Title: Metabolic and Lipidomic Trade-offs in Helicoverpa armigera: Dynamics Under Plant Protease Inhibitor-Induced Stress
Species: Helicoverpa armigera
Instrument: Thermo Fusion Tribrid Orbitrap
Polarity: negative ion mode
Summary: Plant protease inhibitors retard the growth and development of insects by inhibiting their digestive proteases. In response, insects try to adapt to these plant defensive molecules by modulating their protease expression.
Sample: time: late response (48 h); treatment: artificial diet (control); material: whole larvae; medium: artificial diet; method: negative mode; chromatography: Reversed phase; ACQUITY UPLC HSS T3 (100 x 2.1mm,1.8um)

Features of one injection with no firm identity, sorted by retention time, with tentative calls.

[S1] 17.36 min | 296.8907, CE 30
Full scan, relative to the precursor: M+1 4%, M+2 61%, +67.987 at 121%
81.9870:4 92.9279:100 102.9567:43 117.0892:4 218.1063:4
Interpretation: Probably not a sample metabolite as such: salt cluster ion, C3H3O6Cl2Na4-.

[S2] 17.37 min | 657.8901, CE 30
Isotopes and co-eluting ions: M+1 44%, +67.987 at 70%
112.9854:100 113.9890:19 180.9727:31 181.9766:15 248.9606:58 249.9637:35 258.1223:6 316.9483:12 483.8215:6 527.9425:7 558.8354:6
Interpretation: Reads as inorganic or metal-containing ion.

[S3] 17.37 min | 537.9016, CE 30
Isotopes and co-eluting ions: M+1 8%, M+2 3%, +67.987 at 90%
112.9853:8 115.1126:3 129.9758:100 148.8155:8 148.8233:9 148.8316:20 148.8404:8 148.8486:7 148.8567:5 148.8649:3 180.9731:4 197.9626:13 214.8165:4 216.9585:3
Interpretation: Reads as inorganic or metal-containing ion.

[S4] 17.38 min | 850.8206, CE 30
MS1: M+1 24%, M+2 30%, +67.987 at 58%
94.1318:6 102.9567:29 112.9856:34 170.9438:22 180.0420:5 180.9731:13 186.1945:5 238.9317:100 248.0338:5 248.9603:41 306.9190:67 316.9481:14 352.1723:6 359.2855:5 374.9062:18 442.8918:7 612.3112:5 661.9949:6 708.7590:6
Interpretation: Probably not a sample metabolite as such: salt cluster ion, C12H12O24ClNa12-.

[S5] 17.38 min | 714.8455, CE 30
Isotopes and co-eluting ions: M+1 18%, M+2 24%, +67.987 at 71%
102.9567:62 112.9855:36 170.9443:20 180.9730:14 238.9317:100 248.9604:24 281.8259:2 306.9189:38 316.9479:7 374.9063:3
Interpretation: Probably not a sample metabolite as such: salt cluster ion, C10H10O20ClNa10-.

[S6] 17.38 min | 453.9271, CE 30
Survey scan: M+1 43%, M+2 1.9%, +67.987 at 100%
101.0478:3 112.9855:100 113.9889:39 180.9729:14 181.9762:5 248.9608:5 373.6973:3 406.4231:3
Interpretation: Reads as inorganic or metal-containing ion.

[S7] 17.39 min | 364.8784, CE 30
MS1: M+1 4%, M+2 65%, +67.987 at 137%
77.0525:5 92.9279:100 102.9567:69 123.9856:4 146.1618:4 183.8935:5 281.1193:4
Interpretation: Reads as inorganic or metal-containing ion.

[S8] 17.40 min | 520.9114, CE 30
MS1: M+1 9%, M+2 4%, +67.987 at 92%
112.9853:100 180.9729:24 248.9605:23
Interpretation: Reads as inorganic or metal-containing ion.

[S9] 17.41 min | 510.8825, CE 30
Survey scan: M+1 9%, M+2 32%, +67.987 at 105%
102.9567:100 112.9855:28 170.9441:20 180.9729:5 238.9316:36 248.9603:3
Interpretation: Reads as inorganic or metal-containing ion.

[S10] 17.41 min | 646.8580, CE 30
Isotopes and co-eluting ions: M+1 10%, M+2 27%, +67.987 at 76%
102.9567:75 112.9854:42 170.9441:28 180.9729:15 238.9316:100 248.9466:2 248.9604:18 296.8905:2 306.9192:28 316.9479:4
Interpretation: Reads as inorganic or metal-containing ion.

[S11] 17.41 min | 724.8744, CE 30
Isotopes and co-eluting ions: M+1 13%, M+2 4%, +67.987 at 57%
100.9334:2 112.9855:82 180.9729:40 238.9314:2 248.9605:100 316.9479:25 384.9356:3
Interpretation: Probably not a sample metabolite as such: salt cluster ion, C11H7O18F6Na8-.

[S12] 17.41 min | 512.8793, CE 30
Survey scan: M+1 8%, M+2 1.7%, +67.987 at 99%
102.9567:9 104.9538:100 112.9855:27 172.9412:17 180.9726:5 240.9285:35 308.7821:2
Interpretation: Reads as inorganic or metal-containing ion.

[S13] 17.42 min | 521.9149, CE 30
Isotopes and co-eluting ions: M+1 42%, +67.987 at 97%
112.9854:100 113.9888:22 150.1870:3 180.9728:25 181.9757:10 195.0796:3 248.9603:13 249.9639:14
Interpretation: Reads as inorganic or metal-containing ion.

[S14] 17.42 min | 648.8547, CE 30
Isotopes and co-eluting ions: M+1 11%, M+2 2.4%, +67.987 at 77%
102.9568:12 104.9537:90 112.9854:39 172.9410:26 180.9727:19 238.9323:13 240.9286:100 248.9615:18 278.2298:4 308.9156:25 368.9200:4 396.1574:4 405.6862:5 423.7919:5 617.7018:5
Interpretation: Reads as inorganic or metal-containing ion.

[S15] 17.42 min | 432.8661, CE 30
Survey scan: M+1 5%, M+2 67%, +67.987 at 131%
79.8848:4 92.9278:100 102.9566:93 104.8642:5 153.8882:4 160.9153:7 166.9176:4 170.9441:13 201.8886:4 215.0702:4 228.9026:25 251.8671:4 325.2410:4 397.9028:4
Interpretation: Reads as inorganic or metal-containing ion.
